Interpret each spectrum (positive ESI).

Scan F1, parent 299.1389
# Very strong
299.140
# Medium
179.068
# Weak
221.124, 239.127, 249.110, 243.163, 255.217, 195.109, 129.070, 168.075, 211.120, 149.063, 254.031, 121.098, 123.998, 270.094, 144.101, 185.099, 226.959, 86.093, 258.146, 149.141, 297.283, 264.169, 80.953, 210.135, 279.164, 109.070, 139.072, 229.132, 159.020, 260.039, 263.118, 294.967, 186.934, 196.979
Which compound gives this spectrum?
Ion formula probably C17H19N2O3+. This scan alone may not settle the call. RT = 284 s

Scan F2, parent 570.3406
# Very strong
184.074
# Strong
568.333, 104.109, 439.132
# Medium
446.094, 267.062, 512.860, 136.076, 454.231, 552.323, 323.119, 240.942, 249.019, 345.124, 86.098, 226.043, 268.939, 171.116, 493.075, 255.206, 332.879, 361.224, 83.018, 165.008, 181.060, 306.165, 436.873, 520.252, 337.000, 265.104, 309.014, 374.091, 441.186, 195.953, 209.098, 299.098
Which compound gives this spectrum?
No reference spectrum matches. Formula: undetermined. Small ions: 171.116 C13H15+, 136.076 C8H10NO+. Possible markers: 136.076 (tyrosine immonium). RT = 274 s

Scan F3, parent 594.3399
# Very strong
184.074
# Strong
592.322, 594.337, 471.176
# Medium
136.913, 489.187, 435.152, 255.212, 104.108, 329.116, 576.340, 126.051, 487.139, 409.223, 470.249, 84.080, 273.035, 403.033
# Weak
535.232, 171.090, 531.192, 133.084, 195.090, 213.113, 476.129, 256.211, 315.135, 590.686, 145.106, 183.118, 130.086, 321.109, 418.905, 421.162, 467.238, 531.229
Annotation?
Ion formula probably C28H53NO10P+. RT = 283 s

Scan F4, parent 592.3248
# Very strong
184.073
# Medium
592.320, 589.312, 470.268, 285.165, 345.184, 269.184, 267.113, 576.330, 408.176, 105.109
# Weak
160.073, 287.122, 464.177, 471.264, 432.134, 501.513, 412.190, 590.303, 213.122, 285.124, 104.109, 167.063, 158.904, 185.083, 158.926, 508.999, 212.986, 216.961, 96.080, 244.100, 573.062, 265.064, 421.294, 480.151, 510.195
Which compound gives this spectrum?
Likely formula C28H50NO10P ([M+H]+, ion C28H51NO10P+). RT = 277 s

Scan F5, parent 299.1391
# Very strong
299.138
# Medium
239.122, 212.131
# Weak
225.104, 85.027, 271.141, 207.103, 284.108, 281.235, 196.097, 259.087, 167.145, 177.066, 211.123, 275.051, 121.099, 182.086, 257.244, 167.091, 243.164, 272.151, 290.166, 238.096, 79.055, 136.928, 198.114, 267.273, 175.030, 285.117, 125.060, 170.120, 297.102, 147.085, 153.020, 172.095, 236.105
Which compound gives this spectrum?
Ion formula probably C17H19N2O3+. This scan alone may not settle the call. RT = 283 s

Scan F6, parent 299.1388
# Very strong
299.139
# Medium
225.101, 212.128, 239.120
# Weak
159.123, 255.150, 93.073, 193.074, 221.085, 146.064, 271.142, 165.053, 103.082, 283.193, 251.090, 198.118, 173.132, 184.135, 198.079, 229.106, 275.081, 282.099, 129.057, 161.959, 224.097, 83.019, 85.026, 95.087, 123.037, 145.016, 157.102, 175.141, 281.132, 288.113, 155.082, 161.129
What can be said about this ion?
Ion formula probably C17H19N2O3+. RT = 282 s

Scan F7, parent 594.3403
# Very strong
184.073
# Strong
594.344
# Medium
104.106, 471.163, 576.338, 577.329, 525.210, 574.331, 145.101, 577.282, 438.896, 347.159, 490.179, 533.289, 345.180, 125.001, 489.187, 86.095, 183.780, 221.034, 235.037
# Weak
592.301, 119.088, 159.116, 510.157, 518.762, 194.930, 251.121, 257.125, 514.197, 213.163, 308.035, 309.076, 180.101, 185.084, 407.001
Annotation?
Ion formula probably C28H53NO10P+. RT = 280 s

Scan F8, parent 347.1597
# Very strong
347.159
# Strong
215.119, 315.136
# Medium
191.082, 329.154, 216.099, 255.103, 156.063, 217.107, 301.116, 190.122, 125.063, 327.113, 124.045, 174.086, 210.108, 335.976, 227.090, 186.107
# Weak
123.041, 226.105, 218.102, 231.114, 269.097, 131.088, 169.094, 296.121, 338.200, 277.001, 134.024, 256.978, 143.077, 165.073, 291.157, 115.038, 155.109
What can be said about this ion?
Composition C18H23N2O5+; not identified further. This scan alone may not settle the call. RT = 277 s

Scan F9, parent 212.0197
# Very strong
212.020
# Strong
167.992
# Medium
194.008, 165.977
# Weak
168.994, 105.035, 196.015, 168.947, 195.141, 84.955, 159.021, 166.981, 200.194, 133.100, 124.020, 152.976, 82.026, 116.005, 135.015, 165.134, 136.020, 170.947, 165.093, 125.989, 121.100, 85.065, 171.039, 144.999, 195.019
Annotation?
Composition C9H10NOS2+; not identified further. This scan alone may not settle the call. RT = 278 s

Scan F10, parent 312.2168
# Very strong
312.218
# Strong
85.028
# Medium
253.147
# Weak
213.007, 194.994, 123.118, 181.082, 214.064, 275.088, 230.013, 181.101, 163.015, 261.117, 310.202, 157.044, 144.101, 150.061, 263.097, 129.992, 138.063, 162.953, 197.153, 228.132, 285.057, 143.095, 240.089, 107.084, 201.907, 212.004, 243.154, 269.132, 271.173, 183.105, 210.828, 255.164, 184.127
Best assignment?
Composition C17H30NO4+; not identified further. RT = 276 s

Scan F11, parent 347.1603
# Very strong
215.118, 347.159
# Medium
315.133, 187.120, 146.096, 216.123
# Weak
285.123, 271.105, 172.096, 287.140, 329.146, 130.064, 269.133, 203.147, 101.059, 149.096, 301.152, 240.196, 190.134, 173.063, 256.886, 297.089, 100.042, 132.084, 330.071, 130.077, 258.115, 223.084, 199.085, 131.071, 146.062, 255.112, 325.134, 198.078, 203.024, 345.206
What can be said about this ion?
Likely formula C18H22N2O5 ([M+H]+, ion C18H23N2O5+). Estimated probability 0.79. RT = 279 s.
Peak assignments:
- 347.159 C18H23N2O5+ precursor
- 315.133 C17H19N2O4+ loss of CH4O
- 287.140 C16H19N2O3+ loss of C2H4O2
- 285.123 C16H17N2O3+ loss of C2H6O2
- 215.118 C13H15N2O+
- 172.096 C8H14NO3+
- 149.096 C10H13O+
- 146.096 C10H12N+
- 130.064 C9H8N+
- 101.059 C5H9O2+

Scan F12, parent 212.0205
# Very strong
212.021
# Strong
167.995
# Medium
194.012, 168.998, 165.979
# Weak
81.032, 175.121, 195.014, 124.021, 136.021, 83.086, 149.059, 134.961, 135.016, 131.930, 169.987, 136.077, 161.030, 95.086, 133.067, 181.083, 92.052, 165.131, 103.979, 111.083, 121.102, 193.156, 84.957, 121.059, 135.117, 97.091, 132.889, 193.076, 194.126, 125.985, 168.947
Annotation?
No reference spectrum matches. Formula: undetermined. Precursor loses C2H6O to 165.979. RT = 276 s

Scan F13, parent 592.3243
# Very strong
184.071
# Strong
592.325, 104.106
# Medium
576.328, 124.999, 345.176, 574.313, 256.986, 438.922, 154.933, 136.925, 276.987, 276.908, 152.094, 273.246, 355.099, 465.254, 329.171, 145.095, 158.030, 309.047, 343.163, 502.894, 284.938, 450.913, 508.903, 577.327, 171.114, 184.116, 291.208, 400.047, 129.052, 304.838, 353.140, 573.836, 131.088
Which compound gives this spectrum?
Likely formula C28H50NO10P ([M+H]+, ion C28H51NO10P+). RT = 278 s

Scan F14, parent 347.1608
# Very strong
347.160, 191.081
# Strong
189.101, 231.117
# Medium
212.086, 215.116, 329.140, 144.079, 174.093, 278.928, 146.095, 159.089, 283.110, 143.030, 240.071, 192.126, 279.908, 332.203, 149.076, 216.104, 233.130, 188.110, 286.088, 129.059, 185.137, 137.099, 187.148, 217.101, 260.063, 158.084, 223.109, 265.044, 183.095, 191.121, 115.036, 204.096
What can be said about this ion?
Composition C18H23N2O5+; not identified further. This scan alone may not settle the call. RT = 276 s

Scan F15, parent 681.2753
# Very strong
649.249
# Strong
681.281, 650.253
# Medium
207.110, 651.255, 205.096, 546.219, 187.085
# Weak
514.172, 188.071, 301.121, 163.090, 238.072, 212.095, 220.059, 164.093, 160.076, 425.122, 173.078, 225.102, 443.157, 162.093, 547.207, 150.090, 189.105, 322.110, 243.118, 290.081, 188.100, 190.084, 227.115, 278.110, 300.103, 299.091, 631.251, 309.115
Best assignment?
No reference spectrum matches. Formula: undetermined. Precursor loses CH4O to 649.249. Small ions: 164.093 C7H10N5+. RT = 278 s

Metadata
Source: Homo sapiens
Acquired on: maXis 4G
Preparation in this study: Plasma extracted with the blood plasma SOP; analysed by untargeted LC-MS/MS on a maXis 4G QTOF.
Clinical group: healthy
Material: blood plasma
Study: Nobel twin study blood plasma
